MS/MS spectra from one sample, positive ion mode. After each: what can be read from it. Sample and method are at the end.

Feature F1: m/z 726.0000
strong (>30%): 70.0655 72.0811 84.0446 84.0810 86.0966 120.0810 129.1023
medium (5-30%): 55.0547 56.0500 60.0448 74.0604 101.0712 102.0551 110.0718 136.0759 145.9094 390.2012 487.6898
Fragments with one fitting formula: 136.0759 C8H10NO+, 129.1023 C6H13N2O+, 120.0810 C8H10N+, 102.0551 C4H8NO2+, 101.0712 C4H9N2O+, 86.0966 C5H12N+, 84.0810 C5H10N+, 84.0446 C4H6NO+, 74.0604 C3H8NO+, 72.0811 C4H10N+, 70.0655 C4H8N+, 60.0448 C2H6NO+, 56.0500 C3H6N+, 55.0547 C4H7+. Often a marker: 136.0759 (tyrosine immonium), 120.0810 (phenylalanine immonium), 86.0966 (leucine or isoleucine immonium); isomers are possible. No confident formula. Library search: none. Retention 4.0 min.

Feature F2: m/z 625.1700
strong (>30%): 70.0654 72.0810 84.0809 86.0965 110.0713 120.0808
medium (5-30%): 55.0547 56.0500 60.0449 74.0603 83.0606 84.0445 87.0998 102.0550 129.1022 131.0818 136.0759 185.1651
Fragments with one fitting formula: 136.0759 C8H10NO+, 131.0818 C5H11N2O2+, 129.1022 C6H13N2O+, 120.0808 C8H10N+, 110.0713 C5H8N3+, 102.0550 C4H8NO2+, 86.0965 C5H12N+, 84.0809 C5H10N+, 84.0445 C4H6NO+, 83.0606 C4H7N2+, 74.0603 C3H8NO+, 72.0810 C4H10N+, 70.0654 C4H8N+, 60.0449 C2H6NO+, 56.0500 C3H6N+, 55.0547 C4H7+. Often a marker: 120.0808 (phenylalanine immonium), 110.0713 (histidine immonium), 86.0965 (leucine or isoleucine immonium); isomers are possible. No confident formula. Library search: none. Retention 4.4 min.

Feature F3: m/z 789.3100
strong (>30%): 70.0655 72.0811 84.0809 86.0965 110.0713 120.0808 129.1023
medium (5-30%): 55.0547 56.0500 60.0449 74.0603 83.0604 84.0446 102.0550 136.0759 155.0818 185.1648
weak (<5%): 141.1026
Fragments with one fitting formula: 155.0818 C7H11N2O2+, 136.0759 C8H10NO+, 129.1023 C6H13N2O+, 120.0808 C8H10N+, 110.0713 C5H8N3+, 102.0550 C4H8NO2+, 86.0965 C5H12N+, 84.0809 C5H10N+, 84.0446 C4H6NO+, 83.0604 C4H7N2+, 74.0603 C3H8NO+, 72.0811 C4H10N+, 70.0655 C4H8N+, 60.0449 C2H6NO+, 56.0500 C3H6N+, 55.0547 C4H7+. Often a marker: 120.0808 (phenylalanine immonium), 110.0713 (histidine immonium), 86.0965 (leucine or isoleucine immonium); isomers are possible. No confident formula. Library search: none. Retention 4.5 min.

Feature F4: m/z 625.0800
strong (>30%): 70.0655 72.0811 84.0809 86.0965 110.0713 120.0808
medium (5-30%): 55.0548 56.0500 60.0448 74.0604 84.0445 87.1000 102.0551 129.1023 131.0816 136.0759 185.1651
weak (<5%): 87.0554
Fragments with one fitting formula: 136.0759 C8H10NO+, 131.0816 C5H11N2O2+, 129.1023 C6H13N2O+, 120.0808 C8H10N+, 110.0713 C5H8N3+, 102.0551 C4H8NO2+, 86.0965 C5H12N+, 84.0809 C5H10N+, 84.0445 C4H6NO+, 74.0604 C3H8NO+, 72.0811 C4H10N+, 70.0655 C4H8N+, 60.0448 C2H6NO+, 56.0500 C3H6N+, 55.0548 C4H7+. Often a marker: 120.0808 (phenylalanine immonium), 110.0713 (histidine immonium), 86.0965 (leucine or isoleucine immonium); isomers are possible. No confident formula. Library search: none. Retention 4.5 min.

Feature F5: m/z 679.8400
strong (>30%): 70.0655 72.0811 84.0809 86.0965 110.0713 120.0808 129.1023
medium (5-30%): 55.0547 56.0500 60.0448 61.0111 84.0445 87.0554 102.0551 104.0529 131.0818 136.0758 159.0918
Fragments with one fitting formula: 159.0918 C10H11N2+, 136.0758 C8H10NO+, 131.0818 C5H11N2O2+, 129.1023 C6H13N2O+, 120.0808 C8H10N+, 110.0713 C5H8N3+, 102.0551 C4H8NO2+, 87.0554 C3H7N2O+, 86.0965 C5H12N+, 84.0809 C5H10N+, 84.0445 C4H6NO+, 72.0811 C4H10N+, 70.0655 C4H8N+, 60.0448 C2H6NO+, 56.0500 C3H6N+, 55.0547 C4H7+. Often a marker: 136.0758 (tyrosine immonium), 120.0808 (phenylalanine immonium), 110.0713 (histidine immonium); isomers are possible. No confident formula. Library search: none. Retention 4.7 min.

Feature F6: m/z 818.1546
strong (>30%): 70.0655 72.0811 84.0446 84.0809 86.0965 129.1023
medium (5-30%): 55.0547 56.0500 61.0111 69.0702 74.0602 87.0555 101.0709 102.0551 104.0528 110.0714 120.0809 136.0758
Fragments with one fitting formula: 136.0758 C8H10NO+, 129.1023 C6H13N2O+, 120.0809 C8H10N+, 110.0714 C5H8N3+, 102.0551 C4H8NO2+, 101.0709 C4H9N2O+, 87.0555 C3H7N2O+, 86.0965 C5H12N+, 84.0809 C5H10N+, 84.0446 C4H6NO+, 74.0602 C3H8NO+, 72.0811 C4H10N+, 70.0655 C4H8N+, 69.0702 C5H9+, 56.0500 C3H6N+, 55.0547 C4H7+. Often a marker: 136.0758 (tyrosine immonium), 120.0809 (phenylalanine immonium), 110.0714 (histidine immonium); isomers are possible. No confident formula. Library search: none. Retention 4.7 min.

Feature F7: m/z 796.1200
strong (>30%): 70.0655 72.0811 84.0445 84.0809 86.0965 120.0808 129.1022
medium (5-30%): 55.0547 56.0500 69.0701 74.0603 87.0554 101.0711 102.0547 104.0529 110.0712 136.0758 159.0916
Fragments with one fitting formula: 159.0916 C10H11N2+, 136.0758 C8H10NO+, 129.1022 C6H13N2O+, 120.0808 C8H10N+, 110.0712 C5H8N3+, 102.0547 C4H8NO2+, 101.0711 C4H9N2O+, 87.0554 C3H7N2O+, 86.0965 C5H12N+, 84.0809 C5H10N+, 84.0445 C4H6NO+, 74.0603 C3H8NO+, 72.0811 C4H10N+, 70.0655 C4H8N+, 69.0701 C5H9+, 56.0500 C3H6N+, 55.0547 C4H7+. Often a marker: 136.0758 (tyrosine immonium), 120.0808 (phenylalanine immonium), 110.0712 (histidine immonium); isomers are possible. No confident formula. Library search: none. Retention 5.1 min.

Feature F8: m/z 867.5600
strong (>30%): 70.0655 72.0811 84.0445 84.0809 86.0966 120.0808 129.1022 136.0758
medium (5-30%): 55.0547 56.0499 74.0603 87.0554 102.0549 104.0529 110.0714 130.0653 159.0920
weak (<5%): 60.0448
Fragments with one fitting formula: 159.0920 C10H11N2+, 136.0758 C8H10NO+, 130.0653 C9H8N+, 129.1022 C6H13N2O+, 120.0808 C8H10N+, 110.0714 C5H8N3+, 102.0549 C4H8NO2+, 87.0554 C3H7N2O+, 86.0966 C5H12N+, 84.0809 C5H10N+, 84.0445 C4H6NO+, 74.0603 C3H8NO+, 72.0811 C4H10N+, 70.0655 C4H8N+, 56.0499 C3H6N+, 55.0547 C4H7+. Often a marker: 136.0758 (tyrosine immonium), 120.0808 (phenylalanine immonium), 110.0714 (histidine immonium); isomers are possible. No confident formula. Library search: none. Retention 5.4 min.

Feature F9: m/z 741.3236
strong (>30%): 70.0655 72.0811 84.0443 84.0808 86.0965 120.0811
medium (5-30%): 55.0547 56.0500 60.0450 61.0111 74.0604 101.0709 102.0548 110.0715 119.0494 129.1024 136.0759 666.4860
Fragments with one fitting formula: 136.0759 C8H10NO+, 129.1024 C6H13N2O+, 120.0811 C8H10N+, 110.0715 C5H8N3+, 102.0548 C4H8NO2+, 101.0709 C4H9N2O+, 86.0965 C5H12N+, 84.0808 C5H10N+, 84.0443 C4H6NO+, 74.0604 C3H8NO+, 72.0811 C4H10N+, 70.0655 C4H8N+, 60.0450 C2H6NO+, 56.0500 C3H6N+, 55.0547 C4H7+. Often a marker: 136.0759 (tyrosine immonium), 120.0811 (phenylalanine immonium), 110.0715 (histidine immonium); isomers are possible. No confident formula. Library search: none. Retention 5.6 min.

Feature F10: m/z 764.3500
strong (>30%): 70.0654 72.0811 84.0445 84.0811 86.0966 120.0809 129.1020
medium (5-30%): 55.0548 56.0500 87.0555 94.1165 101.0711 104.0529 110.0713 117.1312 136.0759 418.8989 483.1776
Fragments with one fitting formula: 136.0759 C8H10NO+, 120.0809 C8H10N+, 110.0713 C5H8N3+, 101.0711 C4H9N2O+, 87.0555 C3H7N2O+, 86.0966 C5H12N+, 84.0811 C5H10N+, 84.0445 C4H6NO+, 72.0811 C4H10N+, 70.0654 C4H8N+, 56.0500 C3H6N+, 55.0548 C4H7+. Often a marker: 136.0759 (tyrosine immonium), 120.0809 (phenylalanine immonium), 110.0713 (histidine immonium); isomers are possible. No confident formula. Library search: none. Retention 5.7 min.

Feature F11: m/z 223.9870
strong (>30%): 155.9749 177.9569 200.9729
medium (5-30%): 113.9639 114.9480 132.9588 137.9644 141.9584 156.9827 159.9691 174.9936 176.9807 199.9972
Likely inorganic or metal-containing ion. (p = 0.80). Retention 6.1 min.

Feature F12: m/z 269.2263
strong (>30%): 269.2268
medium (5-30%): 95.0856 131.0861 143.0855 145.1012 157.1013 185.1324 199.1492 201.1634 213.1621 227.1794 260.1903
A weak lead: FA 20:4, C20H32O2, [M+H-2H2O]+. (p = 0.53). Retention 7.3 min.
Assigned peaks: 269.2268 precursor | 227.1794 C17H23+ (C3H6 lost) | 201.1634 C15H21+ (C5H8 lost) | 199.1492 C15H19+ (C5H10 lost) | 185.1324 C14H17+ (C6H12 lost) | 157.1013 C12H13+ (C8H16 lost) | 145.1012 C11H13+ (C9H16 lost) | 143.0855 C11H11+ (C9H18 lost) | 131.0861 C10H11+ (C10H18 lost) | 95.0856 C7H11+ (C13H18 lost)

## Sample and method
Organism: Mus musculus
MS platform: Q Exactive
Study design: Mice received a single intraperitoneal dose of ampicillin, vancomycin or PBS control, and gut and other organ samples were collected 1 or 6 days later. The study examines how antibiotics alter the metabolome across body sites. These plates cover gut samples.
Extract: methanol-water (1:1)
Method: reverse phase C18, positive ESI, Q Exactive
Material: esophagus
Study: ABX 3D Mouse Plates 1-16
Repository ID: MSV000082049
